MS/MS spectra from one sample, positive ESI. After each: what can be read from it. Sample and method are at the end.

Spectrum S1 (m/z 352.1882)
86.0968 = 73 "C5H12N+"
123.0424 = 10
129.1006 = 17
136.0765 = 74 "C8H10NO+"
143.1178 = 100 "C7H15N2O+"
144.1235 = 12
147.0441 = 14 "C9H7O2+"
165.0551 = 33 "C9H9O3+"
182.0801 = 31 "C9H12NO3+"
288.2042 = 11
-> [M+H]+ of C17H25N3O5; a weak lead is Gly-Ile-Tyr, CCC(C)C(NC(=O)CN)C(=O)NC(Cc1ccc(O)cc1)C(=O)O or something close to it. (p = 0.52). Observed at 2.5 min.
Possible structures for C17H25N3O5 [M+H]+ (probability): Gly-Leu-Tyr, CC(C)CC(NC(=O)CN)C(=O)NC(Cc1ccc(O)cc1)C(=O)O, p=0.20; Gly-Ile-Tyr, CCC(C)C(NC(=O)CN)C(=O)NC(Cc1ccc(O)cc1)C(=O)O, p=0.12; none of these, p=0.68

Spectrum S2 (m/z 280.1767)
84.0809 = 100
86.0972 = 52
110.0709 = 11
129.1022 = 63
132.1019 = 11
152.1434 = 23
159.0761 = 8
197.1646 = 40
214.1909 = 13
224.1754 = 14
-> Low-mass fragments fit 152.1434 C10H18N+, 86.0972 C5H12N+, 84.0809 C5H10N+. Often a marker: 86.0972 (leucine or isoleucine immonium), 84.0809 (lysine or pipecolate immonium); isomers are possible. No confident formula. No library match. Observed at 2.7 min.

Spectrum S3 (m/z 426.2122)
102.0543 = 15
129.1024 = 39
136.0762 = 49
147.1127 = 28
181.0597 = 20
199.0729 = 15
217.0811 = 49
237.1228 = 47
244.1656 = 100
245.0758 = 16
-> Low-mass fragments fit 102.0543 C4H8NO2+. No confident formula. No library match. Observed at 2.5 min.

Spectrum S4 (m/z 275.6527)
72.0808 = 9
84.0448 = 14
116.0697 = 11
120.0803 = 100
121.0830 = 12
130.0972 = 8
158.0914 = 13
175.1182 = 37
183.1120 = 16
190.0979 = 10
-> Low-mass fragments fit 72.0808 C4H10N+. No confident formula. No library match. Observed at 1.2 min.

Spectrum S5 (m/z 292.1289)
118.0637 = 4 "C8H8N+"
129.1014 = 14
130.0635 = 11 "C9H8N+"
132.0796 = 9 "C9H10N+"
136.0758 = 16 "C8H10NO+"
144.0794 = 12 "C10H10N+"
146.0589 = 47 "C9H8NO+"
159.0906 = 20 "C10H11N2+"
188.0702 = 100 "C11H10NO2+"
189.0751 = 14
-> [M+H]+ of C14H17N3O4; a weak lead is NC(CO)C(=O)NC(Cc1c[nH]c2ccccc12)C(=O)O or something close to it. (p = 0.67). Observed at 1.5 min.
Possible structures for C14H17N3O4 [M+H]+ (probability): NC(CO)C(=O)NC(Cc1c[nH]c2ccccc12)C(=O)O, p=0.67; none of these, p=0.33

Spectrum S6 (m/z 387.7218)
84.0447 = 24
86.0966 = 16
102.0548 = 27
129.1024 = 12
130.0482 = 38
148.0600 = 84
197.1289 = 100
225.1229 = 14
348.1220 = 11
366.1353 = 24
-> Low-mass fragments fit 102.0548 C4H8NO2+, 86.0966 C5H12N+, 84.0447 C4H6NO+. Often a marker: 86.0966 (leucine or isoleucine immonium), 84.0447 (glutamate or glutamine fragment); isomers are possible. No confident formula. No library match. Observed at 2.3 min.

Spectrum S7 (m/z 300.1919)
70.0653 = 30 "C4H8N+"
84.0442 = 41 "C4H6NO+"
84.0807 = 35 "C5H10N+"
129.1021 = 60
132.1019 = 16 "C6H14NO2+"
141.1030 = 18 "C7H13N2O+"
209.0926 = 42
226.1183 = 67 "C10H16N3O3+ (C4H10O lost)"
229.1538 = 100 "C11H21N2O3+ (C3H5NO lost)"
230.1582 = 16
-> Tentative composition C14H26N3O4+. (p = 0.56). Observed at 1.3 min.
Possible structures for C14H25N3O4 [M+H]+ (probability): Ala-Pro-Leu, CC(C)CC(NC(=O)C1CCCN1C(=O)C(C)N)C(=O)O, p=0.23; Ala-Pro-Ile, CCC(C)C(NC(=O)C1CCCN1C(=O)C(C)N)C(=O)O, p=0.17; none of these, p=0.60

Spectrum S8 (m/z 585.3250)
86.0968 = 7 "C5H12N+"
116.0700 = 46 "C5H10NO2+"
117.0737 = 3
229.1537 = 100 "C11H21N2O3+"
230.1576 = 14
231.1596 = 1
379.1584 = 1
558.0182 = 1
-> Tentative composition C26H45N6O9+. Another ion of the same compound would help confirm this. (p = 0.78). Observed at 1.1 min.

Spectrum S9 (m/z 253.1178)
60.0468 = 2
103.0546 = 5 "C8H7+"
107.0499 = 2
120.0802 = 100 "C8H10N+"
121.0837 = 11
131.0493 = 6 "C9H7O+"
144.0812 = 4 "C10H10N+"
162.0878 = 2
166.0856 = 16 "C9H12NO2+ (C3H5NO2 lost)"
167.0920 = 1
-> [M+H]+ of C12H16N2O4; a weak lead is Ser-phe, NC(CO)C(=O)NC(Cc1ccccc1)C(=O)O or something close to it. (p = 0.68). Observed at 0.8 min.
Possible structures for C12H16N2O4 [M+H]+ (probability): Ser-phe, NC(CO)C(=O)NC(Cc1ccccc1)C(=O)O, p=0.68; none of these, p=0.32

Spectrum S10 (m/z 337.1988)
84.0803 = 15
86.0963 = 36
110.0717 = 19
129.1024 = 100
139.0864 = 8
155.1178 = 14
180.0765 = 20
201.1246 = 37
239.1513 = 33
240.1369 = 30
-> Low-mass fragments fit 86.0963 C5H12N+, 84.0803 C5H10N+. Often a marker: 86.0963 (leucine or isoleucine immonium); isomers are possible. No confident formula. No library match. Observed at 2.4 min.

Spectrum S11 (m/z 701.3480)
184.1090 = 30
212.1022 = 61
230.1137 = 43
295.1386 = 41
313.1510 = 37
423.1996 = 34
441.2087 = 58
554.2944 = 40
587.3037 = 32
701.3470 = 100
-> Candidate ion formulas, none certain: C33H53N2O14+ (100% of fragment height). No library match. Observed at 2.2 min.

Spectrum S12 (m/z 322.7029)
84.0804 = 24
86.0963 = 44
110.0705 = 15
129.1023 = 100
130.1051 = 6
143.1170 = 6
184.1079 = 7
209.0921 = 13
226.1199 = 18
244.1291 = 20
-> Low-mass fragments fit 86.0963 C5H12N+, 84.0804 C5H10N+. Often a marker: 86.0963 (leucine or isoleucine immonium), 84.0804 (lysine or pipecolate immonium); isomers are possible. No confident formula. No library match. Observed at 2.5 min.

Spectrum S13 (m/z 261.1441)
84.0449 = 12 "C4H6NO+"
84.0817 = 20 "C5H10N+"
85.0282 = 18 "C4H5O2+"
86.0962 = 53 "C5H12N+"
130.0504 = 23 "C5H8NO3+"
139.0863 = 49 "C7H11N2O+"
148.0582 = 23
195.1122 = 100 "C10H15N2O2+ (CH6O3 lost)"
196.1158 = 14
243.1161 = 18
-> Likely formula C11H20N2O5 ([M+H]+, ion C11H21N2O5+). Likely class: Carboxylic acids and derivatives. (p = 0.78). Observed at 0.4 min.

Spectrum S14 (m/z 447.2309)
86.0956 = 10 "C5H12N+"
132.1002 = 10
157.1338 = 24 "C8H17N2O+"
166.0547 = 25
173.1322 = 15 "C13H17+"
199.1068 = 23 "C9H15N2O3+"
217.0819 = 18 "C8H13N2O5+"
247.1240 = 10
263.1068 = 100 "C10H19N2O4S+"
264.1053 = 9
-> Tentative composition C19H35N4O6S+. (p = 0.81). Observed at 2.2 min.

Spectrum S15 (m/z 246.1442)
84.0825 = 9
86.0959 = 18 "C5H12N+"
98.0242 = 11 "C4H4NO2+"
110.0229 = 49 "C5H4NO2+"
113.1067 = 59 "C6H13N2+"
124.0382 = 16 "C6H6NO2+"
129.1034 = 7
141.1012 = 100 "C7H13N2O+"
166.0863 = 38 "C9H12NO2+ (CH8N2O2 lost)"
212.0915 = 8
-> [M+H]+ of C10H19N3O4; a weak lead is Asn-Leu, CC(C)CC(NC(=O)C(N)CC(N)=O)C(=O)O or something close to it. (p = 0.64). Observed at 0.6 min.
Possible structures for C10H19N3O4 [M+H]+ (probability): Asn-Leu, CC(C)CC(NC(=O)C(N)CC(N)=O)C(=O)O, p=0.64; Asparaginyl-Isoleucine, CCC(C)C(NC(=O)C(N)CC(N)=O)C(=O)O, p=0.04; none of these, p=0.32

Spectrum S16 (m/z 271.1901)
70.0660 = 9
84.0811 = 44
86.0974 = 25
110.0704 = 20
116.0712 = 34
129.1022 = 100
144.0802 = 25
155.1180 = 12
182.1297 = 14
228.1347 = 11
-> Low-mass fragments fit 86.0974 C5H12N+, 84.0811 C5H10N+, 70.0660 C4H8N+. Often a marker: 86.0974 (leucine or isoleucine immonium), 84.0811 (lysine or pipecolate immonium); isomers are possible. No confident formula. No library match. Observed at 2.8 min.

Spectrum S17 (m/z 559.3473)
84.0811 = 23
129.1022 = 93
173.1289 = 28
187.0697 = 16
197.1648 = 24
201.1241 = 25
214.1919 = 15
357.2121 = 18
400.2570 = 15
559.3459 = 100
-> Low-mass fragments fit 84.0811 C5H10N+. Often a marker: 84.0811 (lysine or pipecolate immonium); isomers are possible. No confident formula. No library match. Observed at 2.7 min.

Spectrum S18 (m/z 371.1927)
83.0609 = 14 "C4H7N2+"
129.0650 = 1
196.1443 = 100 "C10H18N3O+"
197.1464 = 12
224.1386 = 8 "C11H18N3O2+"
225.1450 = 2
242.1494 = 3
261.1427 = 2
371.1914 = 11 "precursor"
-> Tentative composition C16H27N4O6+. (p = 0.62). Observed at 0.7 min.

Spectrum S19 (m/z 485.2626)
84.0458 = 10
86.0974 = 17 "C5H12N+"
132.1015 = 76 "C6H14NO2+"
133.1048 = 7
197.1287 = 93 "C10H17N2O2+"
198.1320 = 10
225.1230 = 6 "C11H17N2O3+"
243.1343 = 100 "C11H19N2O4+"
244.1370 = 16
245.1868 = 6 "C12H25N2O3+"
-> Tentative composition C22H37N4O8+. (p = 0.90). Observed at 2.6 min.

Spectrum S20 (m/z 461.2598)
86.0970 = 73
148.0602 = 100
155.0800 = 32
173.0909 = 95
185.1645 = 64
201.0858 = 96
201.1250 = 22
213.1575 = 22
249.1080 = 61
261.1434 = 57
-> Low-mass fragments fit 86.0970 C5H12N+. Often a marker: 86.0970 (leucine or isoleucine immonium); isomers are possible. Candidate ion formulas, none certain: C20H37N4O8+ (90% of fragment height). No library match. Observed at 0.9 min.

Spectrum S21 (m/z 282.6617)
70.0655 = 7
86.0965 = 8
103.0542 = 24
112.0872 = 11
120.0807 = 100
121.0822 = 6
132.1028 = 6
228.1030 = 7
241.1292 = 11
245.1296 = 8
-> Low-mass fragments fit 70.0655 C4H8N+. No confident formula. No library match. Observed at 2.7 min.

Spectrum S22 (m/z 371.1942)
84.0457 = 51 "C4H6NO+"
86.0974 = 31 "C5H12N+"
129.0658 = 100 "C5H9N2O2+"
129.1029 = 34
132.1018 = 43 "C6H14NO2+"
195.0759 = 32 "C9H11N2O3+"
197.1278 = 53 "C10H17N2O2+"
212.1021 = 14 "C9H14N3O3+"
243.1349 = 34 "C11H19N2O4+"
254.1626 = 16
-> Likely formula C16H26N4O6 ([M+H]+, ion C16H27N4O6+). (p = 0.87). Observed at 2.6 min.

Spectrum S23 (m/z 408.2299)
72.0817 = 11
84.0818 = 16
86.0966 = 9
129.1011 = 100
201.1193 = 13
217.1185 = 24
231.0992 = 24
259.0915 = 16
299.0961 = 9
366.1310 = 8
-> Low-mass fragments fit 86.0966 C5H12N+, 84.0818 C5H10N+, 72.0817 C4H10N+. Often a marker: 84.0818 (lysine or pipecolate immonium); isomers are possible. No confident formula. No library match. Observed at 2.3 min.

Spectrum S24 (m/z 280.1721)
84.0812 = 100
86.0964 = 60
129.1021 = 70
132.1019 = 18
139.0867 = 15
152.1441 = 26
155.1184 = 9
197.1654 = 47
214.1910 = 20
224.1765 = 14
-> Low-mass fragments fit 152.1441 C10H18N+, 86.0964 C5H12N+, 84.0812 C5H10N+. Often a marker: 86.0964 (leucine or isoleucine immonium), 84.0812 (lysine or pipecolate immonium); isomers are possible. No confident formula. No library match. Observed at 2.6 min.

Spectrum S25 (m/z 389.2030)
83.0600 = 21 "C4H7N2+"
84.0447 = 29 "C4H6NO+"
86.0967 = 39 "C5H12N+"
102.0541 = 23 "C4H8NO2+"
129.0649 = 25 "C5H9N2O2+"
130.0477 = 30
148.0599 = 56 "C5H10NO4+"
196.1441 = 96 "C10H18N3O+"
197.1278 = 100 "C10H17N2O2+"
214.1546 = 37 "C10H20N3O2+"
-> [M+H]+ of C16H28N4O7; a weak lead is Gln-Leu-Glu, CC(C)CC(NC(=O)C(N)CCC(N)=O)C(=O)NC(CCC(=O)O)C(=O)O or something close to it. (p = 0.52). Observed at 0.6 min.
Possible structures for C16H28N4O7 [M+H]+ (probability): Gln-Leu-Glu, CC(C)CC(NC(=O)C(N)CCC(N)=O)C(=O)NC(CCC(=O)O)C(=O)O, p=0.41; Gln-Ile-Glu, CCC(C)C(NC(=O)C(N)CCC(N)=O)C(=O)NC(CCC(=O)O)C(=O)O, p=0.04; none of these, p=0.55

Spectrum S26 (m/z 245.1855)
69.0717 = 6
70.0650 = 3
85.0278 = 11 "C4H5O2+"
86.0962 = 100 "C5H12N+"
87.1011 = 11
112.0871 = 3
132.0997 = 5
144.1027 = 4
-> [M+H]+ of C12H24N2O3; a weak lead is Leucylleucine, CC(C)CC(N)C(=O)NC(CC(C)C)C(=O)O or something close to it. (p = 0.55). Observed at 1.7 min.
Possible structures for C12H24N2O3 [M+H]+ (probability): Leucylleucine, CC(C)CC(N)C(=O)NC(CC(C)C)C(=O)O, p=0.55; H-Leu-Ile-OH, CCC(C)C(NC(=O)C(N)CC(C)C)C(=O)O, p=0.05; H-Ile-Leu-OH, CCC(C)C(N)C(=O)NC(CC(C)C)C(=O)O, p=0.04; Isoleucylisoleucine, CCC(C)C(N)C(=O)NC(C(=O)O)C(C)CC, p=0.03; none of these, p=0.33

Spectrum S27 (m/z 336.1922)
84.0811 = 7 "C5H10N+"
86.0961 = 7 "C5H12N+"
120.0804 = 100 "C8H10N+"
129.1010 = 49
141.1038 = 7
156.0997 = 11
201.1222 = 20 "C9H17N2O3+"
219.1476 = 8 "C13H19N2O+"
239.1472 = 6
240.1318 = 11 "C11H18N3O3+ (C6H8O lost)"
-> [M+H]+ of C17H25N3O4; a weak lead is Phe-Ile-Gly, CCC(C)C(NC(=O)C(N)Cc1ccccc1)C(=O)NCC(=O)O or something close to it. (p = 0.52). Observed at 2.1 min.
Possible structures for C17H25N3O4 [M+H]+ (probability): Phe-Leu-Gly, CC(C)CC(NC(=O)C(N)Cc1ccccc1)C(=O)NCC(=O)O, p=0.11; Phe-Ile-Gly, CCC(C)C(NC(=O)C(N)Cc1ccccc1)C(=O)NCC(=O)O, p=0.10; none of these, p=0.79

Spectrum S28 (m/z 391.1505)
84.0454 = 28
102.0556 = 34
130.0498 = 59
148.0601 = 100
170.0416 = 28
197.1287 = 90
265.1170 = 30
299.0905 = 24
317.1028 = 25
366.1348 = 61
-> Low-mass fragments fit 130.0498 C5H8NO3+, 102.0556 C4H8NO2+, 84.0454 C4H6NO+. Often a marker: 84.0454 (glutamate or glutamine fragment); isomers are possible. No confident formula. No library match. Observed at 2.3 min.

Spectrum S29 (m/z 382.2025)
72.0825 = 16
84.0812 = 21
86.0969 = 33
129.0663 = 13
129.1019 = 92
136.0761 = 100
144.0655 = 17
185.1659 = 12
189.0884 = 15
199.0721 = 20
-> Low-mass fragments fit 86.0969 C5H12N+, 84.0812 C5H10N+. Often a marker: 86.0969 (leucine or isoleucine immonium), 84.0812 (lysine or pipecolate immonium); isomers are possible. No confident formula. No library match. Observed at 2.7 min.

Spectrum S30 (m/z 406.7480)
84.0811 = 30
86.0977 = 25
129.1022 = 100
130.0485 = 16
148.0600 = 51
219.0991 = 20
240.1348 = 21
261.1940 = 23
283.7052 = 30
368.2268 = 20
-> Low-mass fragments fit 86.0977 C5H12N+, 84.0811 C5H10N+. Often a marker: 86.0977 (leucine or isoleucine immonium), 84.0811 (lysine or pipecolate immonium); isomers are possible. No confident formula. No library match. Observed at 2.5 min.

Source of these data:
Organism or sample type: Homo sapiens
Acquired on: maXis
Study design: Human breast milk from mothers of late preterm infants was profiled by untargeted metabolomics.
Preparation in this study: Milk extracted with ethanol; C18 reversed-phase UPLC on a Bruker maXis Impact, positive mode LC-MS/MS.
Method: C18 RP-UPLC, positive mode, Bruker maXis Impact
Extract: ethanol
Material: breast milk
Clinical group: healthy
Accession: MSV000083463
